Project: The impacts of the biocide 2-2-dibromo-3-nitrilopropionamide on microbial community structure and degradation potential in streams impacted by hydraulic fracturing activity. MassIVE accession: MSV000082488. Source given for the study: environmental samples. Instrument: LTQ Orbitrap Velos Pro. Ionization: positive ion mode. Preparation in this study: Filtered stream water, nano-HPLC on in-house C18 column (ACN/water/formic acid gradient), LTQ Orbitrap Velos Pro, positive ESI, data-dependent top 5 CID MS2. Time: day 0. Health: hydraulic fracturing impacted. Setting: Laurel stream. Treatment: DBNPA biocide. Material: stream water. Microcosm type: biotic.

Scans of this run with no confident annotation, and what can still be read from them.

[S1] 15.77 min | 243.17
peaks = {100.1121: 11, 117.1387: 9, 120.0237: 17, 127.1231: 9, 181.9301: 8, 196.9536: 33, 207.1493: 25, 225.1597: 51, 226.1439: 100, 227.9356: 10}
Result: Fragments with one fitting formula: 127.1231 C7H15N2+, 117.1387 C6H17N2+, 100.1121 C6H14N+. No confident formula. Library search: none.

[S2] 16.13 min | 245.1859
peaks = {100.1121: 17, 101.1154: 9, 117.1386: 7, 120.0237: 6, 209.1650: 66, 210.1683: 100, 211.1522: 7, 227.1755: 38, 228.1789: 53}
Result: Fragments with one fitting formula: 117.1386 C6H17N2+, 100.1121 C6H14N+. No confident formula. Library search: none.

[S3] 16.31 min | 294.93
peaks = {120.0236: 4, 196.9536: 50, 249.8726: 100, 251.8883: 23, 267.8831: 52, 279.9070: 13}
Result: Reads as inorganic or metal-containing ion. Confidence 0.80.

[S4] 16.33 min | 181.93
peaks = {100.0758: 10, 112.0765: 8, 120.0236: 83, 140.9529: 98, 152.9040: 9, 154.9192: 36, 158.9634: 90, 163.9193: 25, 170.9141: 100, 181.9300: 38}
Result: Reads as inorganic or metal-containing ion. Confidence 0.80.

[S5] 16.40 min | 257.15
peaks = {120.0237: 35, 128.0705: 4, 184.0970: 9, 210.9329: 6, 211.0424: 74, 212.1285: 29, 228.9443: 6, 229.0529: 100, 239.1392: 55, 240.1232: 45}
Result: No confident formula. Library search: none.

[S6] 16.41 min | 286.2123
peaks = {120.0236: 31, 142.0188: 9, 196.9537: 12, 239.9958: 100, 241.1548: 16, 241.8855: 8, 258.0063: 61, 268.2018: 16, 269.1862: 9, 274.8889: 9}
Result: No confident formula. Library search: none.

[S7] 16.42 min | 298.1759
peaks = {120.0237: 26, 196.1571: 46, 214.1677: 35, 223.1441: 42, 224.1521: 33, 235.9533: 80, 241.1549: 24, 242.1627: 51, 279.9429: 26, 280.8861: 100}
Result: No confident formula. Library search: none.

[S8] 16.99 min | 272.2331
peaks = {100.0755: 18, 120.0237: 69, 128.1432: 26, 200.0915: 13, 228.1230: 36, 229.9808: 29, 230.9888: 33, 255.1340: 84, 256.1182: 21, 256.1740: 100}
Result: Fragments with one fitting formula: 128.1432 C8H18N+. No confident formula. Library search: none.

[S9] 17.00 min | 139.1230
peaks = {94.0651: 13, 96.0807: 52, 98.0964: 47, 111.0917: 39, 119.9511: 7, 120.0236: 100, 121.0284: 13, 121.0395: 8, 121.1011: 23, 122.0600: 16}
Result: Fragments with one fitting formula: 111.0917 C6H11N2+, 98.0964 C6H12N+, 96.0807 C6H10N+, 94.0651 C6H8N+. No confident formula. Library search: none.

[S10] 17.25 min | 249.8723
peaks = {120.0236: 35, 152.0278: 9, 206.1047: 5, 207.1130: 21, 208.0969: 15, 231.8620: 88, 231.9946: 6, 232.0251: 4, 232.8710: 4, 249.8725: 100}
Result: Reads as inorganic or metal-containing ion. A better scan would help confirm this. Confidence 0.78.

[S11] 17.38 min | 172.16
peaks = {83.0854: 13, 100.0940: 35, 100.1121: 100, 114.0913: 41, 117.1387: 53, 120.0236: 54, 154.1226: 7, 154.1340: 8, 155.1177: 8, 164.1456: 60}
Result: No confident formula. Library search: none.

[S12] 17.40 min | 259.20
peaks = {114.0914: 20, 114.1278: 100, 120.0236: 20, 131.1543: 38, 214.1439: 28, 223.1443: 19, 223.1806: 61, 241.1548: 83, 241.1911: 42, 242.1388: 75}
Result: Fragments with one fitting formula: 131.1543 C7H19N2+, 114.1278 C7H16N+. No confident formula. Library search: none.

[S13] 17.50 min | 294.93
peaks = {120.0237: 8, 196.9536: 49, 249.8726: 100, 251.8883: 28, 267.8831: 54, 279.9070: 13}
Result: Reads as inorganic or metal-containing ion. Confidence 0.80.

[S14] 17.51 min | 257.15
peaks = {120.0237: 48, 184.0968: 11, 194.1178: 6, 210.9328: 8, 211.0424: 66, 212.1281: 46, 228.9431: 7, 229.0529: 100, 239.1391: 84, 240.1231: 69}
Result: No confident formula. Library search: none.

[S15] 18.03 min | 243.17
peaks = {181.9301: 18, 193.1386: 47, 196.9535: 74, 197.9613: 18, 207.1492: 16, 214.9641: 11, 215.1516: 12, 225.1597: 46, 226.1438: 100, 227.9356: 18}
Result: No confident formula. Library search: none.

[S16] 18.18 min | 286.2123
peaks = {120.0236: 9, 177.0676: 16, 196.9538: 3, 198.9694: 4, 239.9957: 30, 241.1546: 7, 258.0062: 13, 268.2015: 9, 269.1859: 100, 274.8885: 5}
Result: No confident formula. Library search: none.

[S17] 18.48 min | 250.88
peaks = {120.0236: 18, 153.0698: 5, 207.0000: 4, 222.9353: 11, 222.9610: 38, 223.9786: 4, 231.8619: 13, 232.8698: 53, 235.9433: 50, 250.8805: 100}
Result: Reads as inorganic or metal-containing ion. Confidence 0.80.

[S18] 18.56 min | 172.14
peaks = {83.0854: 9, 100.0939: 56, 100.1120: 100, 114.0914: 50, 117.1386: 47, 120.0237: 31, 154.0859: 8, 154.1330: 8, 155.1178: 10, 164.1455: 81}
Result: Fragments with one fitting formula: 117.1386 C6H17N2+. No confident formula. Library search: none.

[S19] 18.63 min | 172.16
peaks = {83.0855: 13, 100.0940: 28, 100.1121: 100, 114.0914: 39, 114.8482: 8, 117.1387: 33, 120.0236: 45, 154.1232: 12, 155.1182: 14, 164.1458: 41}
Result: No confident formula. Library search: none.

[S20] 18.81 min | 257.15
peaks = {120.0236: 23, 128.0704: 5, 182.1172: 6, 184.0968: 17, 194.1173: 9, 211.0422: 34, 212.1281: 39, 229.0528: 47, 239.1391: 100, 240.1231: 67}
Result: No confident formula. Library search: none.

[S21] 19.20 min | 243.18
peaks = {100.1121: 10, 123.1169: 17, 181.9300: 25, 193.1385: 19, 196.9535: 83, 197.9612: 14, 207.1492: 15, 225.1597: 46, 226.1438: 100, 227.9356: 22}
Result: Fragments with one fitting formula: 100.1121 C6H14N+. No confident formula. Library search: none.

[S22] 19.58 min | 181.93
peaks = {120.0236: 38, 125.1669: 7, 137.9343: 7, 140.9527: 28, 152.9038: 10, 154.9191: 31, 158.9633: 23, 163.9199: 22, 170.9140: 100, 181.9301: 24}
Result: Reads as inorganic or metal-containing ion. Confidence 0.80.

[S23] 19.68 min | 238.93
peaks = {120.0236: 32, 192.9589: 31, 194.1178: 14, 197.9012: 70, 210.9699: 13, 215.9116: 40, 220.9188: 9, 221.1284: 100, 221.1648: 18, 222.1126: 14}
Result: Reads as inorganic or metal-containing ion. Confidence 0.80.

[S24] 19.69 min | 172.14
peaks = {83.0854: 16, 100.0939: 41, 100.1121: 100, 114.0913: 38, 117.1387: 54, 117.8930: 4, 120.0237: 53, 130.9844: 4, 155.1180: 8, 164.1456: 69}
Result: No confident formula. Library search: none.

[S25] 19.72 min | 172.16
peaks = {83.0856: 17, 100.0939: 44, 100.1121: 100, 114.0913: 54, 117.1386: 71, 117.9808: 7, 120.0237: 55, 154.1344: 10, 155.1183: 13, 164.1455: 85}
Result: No confident formula. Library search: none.

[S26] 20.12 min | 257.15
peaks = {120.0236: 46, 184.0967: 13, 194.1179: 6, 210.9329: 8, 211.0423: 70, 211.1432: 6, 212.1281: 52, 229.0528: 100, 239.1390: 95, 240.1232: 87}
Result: No confident formula. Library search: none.

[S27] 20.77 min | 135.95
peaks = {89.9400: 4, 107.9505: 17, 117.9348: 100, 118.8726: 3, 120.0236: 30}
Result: Reads as inorganic or metal-containing ion. Confidence 0.80.

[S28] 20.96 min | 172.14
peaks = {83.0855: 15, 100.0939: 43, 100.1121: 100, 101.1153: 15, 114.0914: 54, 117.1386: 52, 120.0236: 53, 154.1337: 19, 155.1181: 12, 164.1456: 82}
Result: No confident formula. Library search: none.

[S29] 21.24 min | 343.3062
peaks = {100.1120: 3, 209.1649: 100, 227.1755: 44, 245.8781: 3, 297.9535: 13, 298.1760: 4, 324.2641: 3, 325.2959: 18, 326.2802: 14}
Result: No confident formula. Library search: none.

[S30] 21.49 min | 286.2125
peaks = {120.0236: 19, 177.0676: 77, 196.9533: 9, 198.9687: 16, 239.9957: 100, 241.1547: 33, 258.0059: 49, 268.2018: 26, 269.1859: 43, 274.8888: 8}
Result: No confident formula. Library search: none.
